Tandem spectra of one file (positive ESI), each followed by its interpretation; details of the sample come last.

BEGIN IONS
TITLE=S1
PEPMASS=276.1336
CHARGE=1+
70.0654 12 C4H8N+
72.0810 6 C4H10N+
84.0445 15 C4H6NO+ (loss of C10H12N2O2)
84.0809 7 C5H10N+ (loss of C9H8N2O3)
85.0285 4 C4H5O2+ (loss of C10H13N3O)
86.0965 7 C5H12N+ (loss of C9H6N2O3)
88.0394 9 C3H6NO2+ (loss of C11H12N2O)
110.0716 2
120.0808 42 C8H10N+ (loss of C6H8N2O3)
129.1022 7 C6H13N2O+ (loss of C8H5NO2)
130.0652 22 C9H8N+ (loss of C5H10N2O3)
132.0808 30 C9H10N+ (loss of C5H8N2O3)
133.0839 2
136.0754 2
144.0808 53 C10H10N+ (loss of C4H8N2O3)
145.0842 3
159.0917 100 C10H11N2+ (loss of C4H7NO3)
160.0758 2
160.0951 5
166.0862 21 C9H12NO2+ (loss of C5H6N2O)
170.0600 24 C11H8NO+ (loss of C3H10N2O2)
186.0909 3
204.0366 2
217.0970 3
231.1129 11 C13H15N2O2+ (loss of CH3NO)
259.1075 69 C14H15N2O3+ (loss of NH3)
260.1108 7
276.1341 4 C14H18N3O3+ (precursor)
END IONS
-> Tentatively tryptophylalanine, CC(NC(=O)C(N)Cc1c[nH]c2ccccc12)C(=O)O or a related isomer (C14H17N3O3, [M+H]+). Class: Carboxylic acids and derivatives. Estimated probability 0.65. Elutes at 0.9 min.
Chance of each structure for C14H17N3O3 [M+H]+: tryptophylalanine, CC(NC(=O)C(N)Cc1c[nH]c2ccccc12)C(=O)O: 65%; Alanyl-tryptophan, CC(N)C(=O)NC(Cc1c[nH]c2ccccc12)C(=O)O: 4%; none of these: 31%

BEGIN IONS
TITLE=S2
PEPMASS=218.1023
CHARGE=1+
55.0183 3
55.0547 4 C4H7+ (loss of C5H9NO5)
69.0702 2
72.0810 100 C4H10N+ (loss of C5H6O5)
73.0286 5 C3H5O2+ (loss of C6H11NO3)
73.0844 2
84.0808 2
86.0965 42 C5H12N+ (loss of C4H4O5)
87.0997 5
100.0393 16 C4H6NO2+ (loss of C5H10O3)
101.0233 39 C4H5O3+ (loss of C5H11NO2)
101.0596 2
104.0704 2
110.0713 6
113.9637 2
118.0862 20 C5H12NO2+ (loss of C4H4O3)
120.0808 7 C8H10N+ (loss of CH6O5)
154.0863 50 C8H12NO2+ (loss of CH2O2 + H2O)
154.1216 2
155.0899 2
156.0773 2
172.0968 32 C8H14NO3+ (loss of CH2O2)
172.9529 2
175.1197 2
195.0443 2
200.0917 14 C9H14NO4+ (loss of H2O)
201.0658 10
218.1022 2 C9H16NO5+ (precursor)
END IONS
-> [M+H]+ of C9H15NO5; best candidate, uncertain: 2-(3-carboxypropanoylamino)-3-methylbutanoic acid, CC(C)C(NC(=O)CCC(=O)O)C(=O)O. Estimated probability 0.65. Elutes at 0.9 min.
Chance of each structure for C9H15NO5 [M+H]+: 2-(3-carboxypropanoylamino)-3-methylbutanoic acid, CC(C)C(NC(=O)CCC(=O)O)C(=O)O: 65%; N-(3-carboxypropanoyl)-norvaline, CCCC(NC(=O)CCC(=O)O)C(=O)O: 4%; none of these: 31%

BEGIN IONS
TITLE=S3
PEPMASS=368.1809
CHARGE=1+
60.0448 9 C2H6NO+
70.0654 14 C4H8N+
72.0810 28 C4H10N+
86.0965 7 C5H12N+
87.0553 9 C3H7N2O+
110.0712 46 C5H8N3+
114.0913 8 C6H12NO+
120.0807 18 C8H10N+
127.0865 15 C6H11N2O+
136.0756 11 C8H10NO+
138.0665 4 C6H8N3O+
140.0681 5
155.0813 8 C7H11N2O2+
157.0608 7 C6H9N2O3+
159.1128 100 C7H15N2O2+
164.1185 5 C9H14N3+
165.0546 10 C9H9O3+
166.0862 9 C9H12NO2+
175.0713 6 C6H11N2O4+ (loss of C11H15NO2)
176.1071 6 C11H14NO+ (loss of C6H12N2O5)
178.1339 4 C10H16N3+ (loss of C7H10O6)
182.0811 16 C9H12NO3+ (loss of C8H14N2O3)
187.1077 22 C8H15N2O3+ (loss of C9H11NO3)
203.0663 5 C7H11N2O5+ (loss of C10H15NO)
209.1399 9
223.1554 10
237.1342 8 C10H21O6+ (loss of C7H5N3)
251.1501 11 C11H23O6+ (loss of C6H3N3)
END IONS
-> Tentatively Ser-Val-Tyr, CC(C)C(NC(=O)C(N)CO)C(=O)NC(Cc1ccc(O)cc1)C(=O)O or a related isomer (C17H25N3O6, [M+H]+). Estimated probability 0.52. Elutes at 0.9 min.
Chance of each structure for C17H25N3O6 [M+H]+: Ser-Val-Tyr, CC(C)C(NC(=O)C(N)CO)C(=O)NC(Cc1ccc(O)cc1)C(=O)O: 28%; Val-Ser-Tyr, CC(C)C(N)C(=O)NC(CO)C(=O)NC(Cc1ccc(O)cc1)C(=O)O: 5%; none of these: 67%

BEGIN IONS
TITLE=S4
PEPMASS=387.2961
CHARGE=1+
70.0654 39 C4H8N+
72.0810 6 C4H10N+
74.0603 4 C3H8NO+
84.0809 100 C5H10N+
86.0965 10 C5H12N+
129.1385 17 C7H17N2+
132.1018 10 C6H14NO2+
141.0657 11 C6H9N2O2+
141.1021 8 C7H13N2O+
158.0924 5 C6H12N3O2+
169.0608 13 C7H9N2O3+
169.0971 12 C8H13N2O2+
171.1128 16 C8H15N2O2+
183.1492 22 C10H19N2O+
186.0873 38 C7H12N3O3+
189.1234 7 C8H17N2O3+ (loss of C11H22N2O)
199.1077 12 C9H15N2O3+ (loss of C10H24N2O)
203.1390 10 C9H19N2O3+ (loss of C10H20N2O)
212.1030 8 C9H14N3O3+ (loss of C10H25NO)
228.2069 12 C12H26N3O+ (loss of C7H13NO3)
256.2015 8 C13H26N3O2+ (loss of C6H13NO2)
257.1242 11
270.1445 7
274.2122 15 C13H28N3O3+ (loss of C6H11NO)
286.1754 8 C13H24N3O4+ (loss of C6H15N)
325.1864 7
369.0719 7
387.2985 76 C19H39N4O4+ (precursor)
END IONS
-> C19H39N4O4+; most likely C19H38N4O4 as [M+H]+. No structure assigned. A better scan would help confirm this. Estimated probability 0.76. Elutes at 0.9 min.

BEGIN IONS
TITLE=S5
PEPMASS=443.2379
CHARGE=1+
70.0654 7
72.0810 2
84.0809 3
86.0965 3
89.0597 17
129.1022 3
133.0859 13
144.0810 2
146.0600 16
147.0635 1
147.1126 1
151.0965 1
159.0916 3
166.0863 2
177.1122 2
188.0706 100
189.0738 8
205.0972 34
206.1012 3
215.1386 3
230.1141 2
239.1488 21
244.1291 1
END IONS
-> Low-mass fragments fit 133.0859 C6H13O3+, 89.0597 C4H9O2+, 70.0654 C4H8N+. Commonly read as 89.0597 (polyethylene glycol unit), though other structures fit. Formula candidates: C21H35N2O8+, score 0.41. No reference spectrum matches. Elutes at 0.8 min.

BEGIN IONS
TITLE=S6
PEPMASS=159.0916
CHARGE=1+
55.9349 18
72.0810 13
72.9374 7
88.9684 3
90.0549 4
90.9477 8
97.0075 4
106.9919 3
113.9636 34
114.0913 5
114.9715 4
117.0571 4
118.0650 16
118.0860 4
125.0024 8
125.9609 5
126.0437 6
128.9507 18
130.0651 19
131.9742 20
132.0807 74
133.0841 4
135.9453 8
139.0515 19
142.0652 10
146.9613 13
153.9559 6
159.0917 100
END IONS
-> The ion is C10H11N2+. Elutes at 0.8 min.

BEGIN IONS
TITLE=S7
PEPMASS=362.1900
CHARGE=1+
56.0500 20 C3H6N+
70.0655 23 C4H8N+
72.0810 19 C4H10N+
74.0603 54 C3H8NO+
84.0444 25 C4H6NO+
84.0808 11 C5H10N+
86.0965 72 C5H12N+
101.0710 17 C4H9N2O+
102.0550 21 C4H8NO2+
104.0528 15
110.0713 9 C5H8N3+
116.0706 16 C5H10NO2+
129.1022 15 C6H13N2O+
132.1018 63 C6H14NO2+
140.0706 66 C7H10NO2+
153.0657 10 C7H9N2O2+
158.0809 10 C7H12NO3+
159.0764 16 C6H11N2O3+
168.0656 30 C8H10NO3+ (loss of C7H18N2O4)
170.0925 33 C7H12N3O2+ (loss of C8H16O5)
185.0921 31 C8H13N2O3+ (loss of C7H15NO4)
197.1285 14 C10H17N2O2+ (loss of C5H11NO5)
203.1026 100 C8H15N2O4+ (loss of C7H13NO3)
213.0871 13 C9H13N2O4+ (loss of C6H15NO3)
218.0959 20
231.0974 64 C9H15N2O5+ (loss of C6H13NO2)
243.1337 11 C11H19N2O4+ (loss of C4H9NO3)
345.1436 13
END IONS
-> Tentatively Thr-Glu-Ile, CCC(C)C(NC(=O)C(CCC(=O)O)NC(=O)C(N)C(C)O)C(=O)O or a related isomer (C15H27N3O7, [M+H]+). Estimated probability 0.51. Elutes at 0.9 min.
Chance of each structure for C15H27N3O7 [M+H]+: Thr-Glu-Leu, CC(C)CC(NC(=O)C(CCC(=O)O)NC(=O)C(N)C(C)O)C(=O)O: 25%; Thr-Glu-Ile, CCC(C)C(NC(=O)C(CCC(=O)O)NC(=O)C(N)C(C)O)C(=O)O: 9%; none of these: 66%

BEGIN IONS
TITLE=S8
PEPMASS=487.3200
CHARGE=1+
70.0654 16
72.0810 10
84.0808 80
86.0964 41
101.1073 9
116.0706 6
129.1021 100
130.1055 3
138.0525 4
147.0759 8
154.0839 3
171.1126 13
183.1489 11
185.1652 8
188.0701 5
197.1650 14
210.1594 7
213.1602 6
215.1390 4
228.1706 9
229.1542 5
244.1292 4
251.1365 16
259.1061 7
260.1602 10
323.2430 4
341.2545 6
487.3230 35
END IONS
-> Low-mass fragments fit 147.0759 C5H11N2O3+, 129.1021 C6H13N2O+, 116.0706 C5H10NO2+, 101.1073 C5H13N2+, 86.0964 C5H12N+, 84.0808 C5H10N+, 72.0810 C4H10N+, 70.0654 C4H8N+. Commonly read as 86.0964 (leucine or isoleucine immonium), 84.0808 (lysine or pipecolate immonium), 70.0654 (proline immonium), though other structures fit. Formula: undetermined. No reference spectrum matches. Elutes at 0.8 min.

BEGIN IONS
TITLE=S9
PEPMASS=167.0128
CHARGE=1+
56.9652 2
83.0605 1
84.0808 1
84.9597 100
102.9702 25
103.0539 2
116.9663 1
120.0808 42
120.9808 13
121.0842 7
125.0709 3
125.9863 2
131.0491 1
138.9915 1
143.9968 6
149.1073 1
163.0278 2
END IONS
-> Likely calcium adduct ion: CaC5H7N2O2+. Estimated probability 0.86. Elutes at 1.0 min.

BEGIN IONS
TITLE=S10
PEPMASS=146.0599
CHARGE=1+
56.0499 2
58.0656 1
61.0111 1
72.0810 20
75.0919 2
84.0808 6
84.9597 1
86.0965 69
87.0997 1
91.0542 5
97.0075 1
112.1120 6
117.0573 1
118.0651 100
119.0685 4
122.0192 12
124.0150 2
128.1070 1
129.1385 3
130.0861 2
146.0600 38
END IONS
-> The ion is C9H8NO+. A better scan would help confirm this. Elutes at 0.8 min.

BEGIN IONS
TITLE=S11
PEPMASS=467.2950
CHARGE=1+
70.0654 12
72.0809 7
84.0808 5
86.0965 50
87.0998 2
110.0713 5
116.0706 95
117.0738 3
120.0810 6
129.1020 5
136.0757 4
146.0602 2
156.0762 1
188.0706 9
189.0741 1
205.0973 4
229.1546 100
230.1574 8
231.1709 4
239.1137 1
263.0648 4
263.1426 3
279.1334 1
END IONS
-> Low-mass fragments fit 120.0810 C8H10N+, 116.0706 C5H10NO2+, 86.0965 C5H12N+, 84.0808 C5H10N+, 72.0809 C4H10N+, 70.0654 C4H8N+. Commonly read as 86.0965 (leucine or isoleucine immonium), though other structures fit. Formula candidates: C21H43N2O9+, score 0.08. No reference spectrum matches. Elutes at 0.8 min.

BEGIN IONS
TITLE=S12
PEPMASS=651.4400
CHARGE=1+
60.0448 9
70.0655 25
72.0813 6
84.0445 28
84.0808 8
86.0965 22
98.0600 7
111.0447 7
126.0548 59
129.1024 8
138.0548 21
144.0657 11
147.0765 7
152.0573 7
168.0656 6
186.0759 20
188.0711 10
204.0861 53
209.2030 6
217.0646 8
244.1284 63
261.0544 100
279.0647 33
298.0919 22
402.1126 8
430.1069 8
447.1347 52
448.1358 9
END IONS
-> Low-mass fragments fit 168.0656 C8H10NO3+, 147.0765 C5H11N2O3+, 144.0657 C6H10NO3+, 138.0548 C7H8NO2+, 129.1024 C6H13N2O+, 126.0548 C6H8NO2+, 111.0447 C6H7O2+, 98.0600 C5H8NO+, 86.0965 C5H12N+, 84.0808 C5H10N+, 84.0445 C4H6NO+, 72.0813 C4H10N+, 70.0655 C4H8N+, 60.0448 C2H6NO+. Commonly read as 86.0965 (leucine or isoleucine immonium), 84.0445 (glutamate or glutamine fragment), 70.0655 (proline immonium), though other structures fit. Formula: undetermined. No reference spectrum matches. Elutes at 0.9 min.

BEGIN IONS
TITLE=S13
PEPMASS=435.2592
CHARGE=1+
70.0653 5 C4H8N+
72.0810 100 C4H10N+
73.0844 2
74.0603 3
84.0809 5 C5H10N+
86.0965 10 C5H12N+
104.0530 3
110.0713 4 C5H8N3+
116.0704 2
120.0812 4
129.1021 5 C6H13N2O+
130.0651 8 C9H8N+
132.0809 5 C9H10N+
132.1017 10 C6H14NO2+
146.0607 3
159.0918 20 C10H11N2+
170.0602 11 C11H8NO+
188.0704 20 C11H10NO2+
201.1230 3
205.0969 5 C11H13N2O2+
231.1703 46 C11H23N2O3+
232.1735 3
285.0858 4
292.1266 3
391.1941 4
399.0844 2
417.0920 8
418.1238 2
END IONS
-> Best ion formula, uncertain: C20H36N4NaO5+. Another ion of the same compound would help confirm this. Estimated probability 0.64. Elutes at 0.9 min.

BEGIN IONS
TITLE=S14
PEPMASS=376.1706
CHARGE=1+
70.0654 41 C4H8N+
72.0810 64 C4H10N+
84.0445 32 C4H6NO+
84.0808 11 C5H10N+
86.0965 72 C5H12N+
88.0394 23 C3H6NO2+
102.0549 37 C4H8NO2+
116.0703 8 C5H10NO2+
129.1021 12 C6H13N2O+
132.1018 38 C6H14NO2+
136.0759 9 C8H10NO+
141.0656 8 C6H9N2O2+
143.1177 14 C7H15N2O+
154.0508 7 C7H8NO3+
157.0609 8 C6H9N2O3+
159.0766 14 C6H11N2O3+
159.0918 9 C10H11N2+
170.0599 8 C11H8NO+
172.0605 7 C7H10NO4+
181.0607 52 C8H9N2O3+ (loss of C7H17NO5)
189.1235 11 C8H17N2O3+ (loss of C7H9NO5)
197.1279 8 C10H17N2O2+ (loss of C5H9NO6)
199.0712 27 C8H11N2O4+ (loss of C7H15NO4)
213.1232 13 C10H17N2O3+ (loss of C5H9NO5)
217.0820 100 C8H13N2O5+ (loss of C7H13NO3)
217.1549 6 C10H21N2O3+ (loss of C5H5NO5)
243.1344 7 C11H19N2O4+ (loss of C4H7NO4)
245.0766 49 C9H13N2O6+ (loss of C6H13NO2)
END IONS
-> C15H26N3O8+; most likely C15H25N3O8 as [M+H]+. No structure assigned. Class: Polypeptides. Estimated probability 0.95. Elutes at 0.9 min.
Chance of each structure for C15H25N3O8 [M+H]+: Asp-Glu-Ile, CCC(C)C(NC(=O)C(CCC(=O)O)NC(=O)C(N)CC(=O)O)C(=O)O: 12%; Asp-Glu-Leu, CC(C)CC(NC(=O)C(CCC(=O)O)NC(=O)C(N)CC(=O)O)C(=O)O: 10%; Glu-Asp-Leu, CC(C)CC(NC(=O)C(CC(=O)O)NC(=O)C(N)CCC(=O)O)C(=O)O: 3%; none of these: 75%

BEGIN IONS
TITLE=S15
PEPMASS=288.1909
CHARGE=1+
55.0548 4 C4H7+
56.0500 2
60.0449 2
70.0654 8 C4H8N+
72.0810 100 C4H10N+
73.0843 2
74.0602 3
84.0446 5 C4H6NO+
84.0808 12 C5H10N+
86.0964 13 C5H12N+
102.0548 2
110.0712 2
116.0706 2
118.0862 18 C5H12NO2+ (loss of C8H14N2O2)
120.0808 2
129.1022 17 C6H13N2O+ (loss of C7H13NO3)
130.0862 2
143.1179 55 C7H15N2O+ (loss of C6H11NO3)
144.1209 2
171.1128 48 C8H15N2O2+ (loss of C5H11NO2)
172.1167 2
183.1126 5 C9H15N2O2+ (loss of C4H11NO2)
189.1234 28 C8H17N2O3+ (loss of C5H9NO)
216.1345 3
217.0657 3
261.0542 15
271.1073 2
279.0652 4
END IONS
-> Tentatively Val-Ala-Val, CC(NC(=O)C(N)C(C)C)C(=O)NC(C(=O)O)C(C)C or a related isomer (C13H25N3O4, [M+H]+). Class: Polypeptides. Estimated probability 0.52. Elutes at 1.0 min.
Chance of each structure for C13H25N3O4 [M+H]+: Val-Ala-Val, CC(NC(=O)C(N)C(C)C)C(=O)NC(C(=O)O)C(C)C: 52%; none of these: 48%

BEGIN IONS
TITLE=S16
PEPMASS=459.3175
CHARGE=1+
70.0654 30 C4H8N+
72.0810 14 C4H10N+
84.0445 2
84.0809 4
86.0965 58 C5H12N+
87.0998 3
116.0706 100 C5H10NO2+
117.0736 4
129.1023 8 C6H13N2O+
147.1128 3
157.0973 4
157.1336 3
166.0861 3
173.0920 36 C7H13N2O3+
173.1283 9 C8H17N2O2+
185.0927 3
185.1283 3
186.0868 4
187.1080 2
188.0707 2
201.1230 7 C9H17N2O3+
203.1026 9 C8H15N2O4+
214.1189 2
229.1546 78 C11H21N2O3+
230.1579 10
231.1707 6 C11H23N2O3+
237.1233 2
260.1240 5 C10H18N3O5+ (loss of C12H25NO)
END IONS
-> Best ion formula, uncertain: C22H43N4O6+. The call may need more than this one scan. Estimated probability 0.75. Elutes at 0.8 min.

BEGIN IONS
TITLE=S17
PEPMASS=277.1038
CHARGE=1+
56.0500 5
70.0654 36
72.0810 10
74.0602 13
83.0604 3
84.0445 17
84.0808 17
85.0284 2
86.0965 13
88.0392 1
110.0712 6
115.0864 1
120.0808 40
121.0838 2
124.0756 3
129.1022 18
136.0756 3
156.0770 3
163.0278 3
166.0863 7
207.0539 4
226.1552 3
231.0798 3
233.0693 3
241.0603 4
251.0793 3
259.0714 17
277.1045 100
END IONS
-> Low-mass fragments fit 129.1022 C6H13N2O+, 110.0712 C5H8N3+, 86.0965 C5H12N+, 85.0284 C4H5O2+, 84.0808 C5H10N+, 84.0445 C4H6NO+, 83.0604 C4H7N2+, 74.0602 C3H8NO+, 72.0810 C4H10N+, 70.0654 C4H8N+, 56.0500 C3H6N+. Commonly read as 86.0965 (leucine or isoleucine immonium), 84.0808 (lysine or pipecolate immonium), 84.0445 (glutamate or glutamine fragment), though other structures fit. Formula candidates: C11H21N2O2S2+, score 0.14; C11H13N6O3+, score 0.12. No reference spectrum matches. Elutes at 0.8 min.

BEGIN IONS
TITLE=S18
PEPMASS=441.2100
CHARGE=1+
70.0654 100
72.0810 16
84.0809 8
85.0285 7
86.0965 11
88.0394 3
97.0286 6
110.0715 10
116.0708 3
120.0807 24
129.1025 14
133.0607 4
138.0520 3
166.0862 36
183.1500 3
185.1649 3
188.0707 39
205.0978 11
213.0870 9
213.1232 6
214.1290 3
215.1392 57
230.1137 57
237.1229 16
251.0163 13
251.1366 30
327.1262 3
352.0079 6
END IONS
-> Low-mass fragments fit 129.1025 C6H13N2O+, 120.0807 C8H10N+, 97.0286 C5H5O2+, 86.0965 C5H12N+, 85.0285 C4H5O2+, 84.0809 C5H10N+, 72.0810 C4H10N+, 70.0654 C4H8N+. Commonly read as 120.0807 (phenylalanine immonium), 70.0654 (proline immonium), though other structures fit. Formula: undetermined. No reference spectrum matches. Elutes at 0.9 min.

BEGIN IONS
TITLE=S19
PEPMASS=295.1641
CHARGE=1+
69.0701 5 C5H9+
72.0810 2
83.0604 2
84.0444 11 C4H6NO+
84.0808 2
86.0965 100 C5H12N+
87.0997 3
102.0548 2
120.0807 27 C8H10N+ (loss of C7H13NO4)
121.0842 2
129.1021 1
130.0648 1
136.0757 4
164.0930 4
165.0546 3
166.0862 20 C9H12NO2+ (loss of C6H11NO2)
167.0896 1
177.1018 2
182.0810 7 C9H12NO3+ (loss of C6H11NO)
183.0736 2
186.0913 2
231.1127 12 C13H15N2O2+ (loss of C2H8O2)
232.1164 1
276.1337 2
277.1165 7
295.1638 2 C15H23N2O4+ (precursor)
END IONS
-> Tentatively H-Leu-Tyr-OH, CC(C)CC(N)C(=O)NC(Cc1ccc(O)cc1)C(=O)O or a related isomer (C15H22N2O4, [M+H]+). Class: Carboxylic acids and derivatives. Estimated probability 0.55. Elutes at 0.9 min.
Chance of each structure for C15H22N2O4 [M+H]+: H-Leu-Tyr-OH, CC(C)CC(N)C(=O)NC(Cc1ccc(O)cc1)C(=O)O: 55%; Ile-Tyr, CCC(C)C(N)C(=O)NC(Cc1ccc(O)cc1)C(=O)O: 11%; none of these: 34%

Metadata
Species: Homo sapiens
Acquired on: Q Exactive
Preparation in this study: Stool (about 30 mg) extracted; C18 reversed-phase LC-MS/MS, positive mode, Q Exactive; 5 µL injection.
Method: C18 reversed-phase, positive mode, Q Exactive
Material: feces
Clinical group: inflammatory bowel disease
Data set: SEED - Hyperbaric
